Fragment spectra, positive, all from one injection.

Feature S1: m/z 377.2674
Abundant, over 50%: 377.268 [C21H38NaO4+ precursor]. Less abundant, 15 to 50%: 113.060 [C6H9O2+],125.023. Low abundance, up to 15%: 93.070 [C7H9+],95.047 [C4H8NaO+],109.102 [C8H13+],179.072,193.083 [C9H14NaO3+],295.265.
Call: C21H38NaO4+; most likely C21H38O4 as [M+Na]+. No structure assigned. This scan alone may not settle the call. Estimated probability 0.72. Elutes at 406 s.
Chance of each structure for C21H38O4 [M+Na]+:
  Persenone B, CCCCCCCCCCCCCC=CC(=O)CC(O)COC(C)=O: 39%
  something else: 61%

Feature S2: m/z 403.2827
Abundant, over 50%: 403.283 [C23H40NaO4+ precursor]. Less abundant, 15 to 50%: 137.060 [C8H9O2+]. Low abundance, up to 15%: 125.025 [C6H5O3+],159.117 [C12H15+],177.090,191.108 [C12H15O2+],335.256,401.218,401.270,401.365.
Call: C23H40NaO4+; most likely C23H40O4 as [M+Na]+. No structure assigned. This scan alone may not settle the call. Estimated probability 0.80. Elutes at 422 s.
Chance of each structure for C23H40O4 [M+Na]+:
  [(5E,12Z)-2-hydroxy-4-oxohenicosa-5,12-dienyl] acetate, CCCCCCCCC=CCCCCCC=CC(=O)CC(O)COC(C)=O: 16%
  something else: 84%

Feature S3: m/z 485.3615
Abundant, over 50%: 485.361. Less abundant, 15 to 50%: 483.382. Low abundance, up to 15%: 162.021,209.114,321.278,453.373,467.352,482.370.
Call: Best ion formula, uncertain: C29H50NaO4+. Another ion of the same compound would help confirm this. Elutes at 414 s.

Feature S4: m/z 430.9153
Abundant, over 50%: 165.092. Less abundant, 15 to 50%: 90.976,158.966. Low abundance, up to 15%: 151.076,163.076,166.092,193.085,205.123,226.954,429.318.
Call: Probably not a sample metabolite as such: salt cluster ion, C6O6F9Na4+. Estimated probability 0.85. Elutes at 442 s.

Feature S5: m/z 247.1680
Abundant, over 50%: 124.087. Less abundant, 15 to 50%: 148.086. Low abundance, up to 15%: 83.058,105.070 [C8H9+],107.061,131.084,135.118 [C10H15+],165.119.
Call: Best ion formula, uncertain: C16H23O2+. Estimated probability 0.54. Elutes at 406 s.

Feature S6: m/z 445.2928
Abundant, over 50%: 445.294 [C25H42NaO5+ precursor]. Less abundant, 15 to 50%: 149.098 [C10H13O+],165.092 [C10H13O2+]. Low abundance, up to 15%: 121.103 [C9H13+],179.107 [C11H15O2+],202.096,303.269,385.275,443.278,443.337.
Call: C25H42NaO5+; most likely C25H42O5 as [M+Na]+. No structure assigned. This scan alone may not settle the call. Estimated probability 0.92. Elutes at 427 s.

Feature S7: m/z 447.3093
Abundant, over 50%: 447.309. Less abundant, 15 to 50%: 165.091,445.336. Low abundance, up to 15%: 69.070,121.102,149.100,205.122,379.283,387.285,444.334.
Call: Mass differences fit C2H4O2 to 387.285. By mass alone: 121.102 C9H13+, 69.070 C5H9+. Elutes at 421 s.

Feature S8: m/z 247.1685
Abundant, over 50%: 124.087 [C6H10N3+]. Less abundant, 15 to 50%: 148.086 [C8H10N3+ (C4H9N3 lost)]. Low abundance, up to 15%: 83.060 [C4H7N2+],107.059,125.091,149.093,165.114 [C8H13N4+ (C4H6N2 lost)],189.118,245.108.
Call: Best ion formula, uncertain: C12H19N6+. Estimated probability 0.74. Elutes at 438 s.

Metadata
Organism: Homo sapiens
Acquired on: maXis
Preparation in this study: Fecal reference materials analysed by LC-QTOF (maXis) in positive polarity; blanks and pooled QC mix injected between sample batches.
Material: homogenized human fecal material
Method: positive polarity, maXis Q-TOF
Project: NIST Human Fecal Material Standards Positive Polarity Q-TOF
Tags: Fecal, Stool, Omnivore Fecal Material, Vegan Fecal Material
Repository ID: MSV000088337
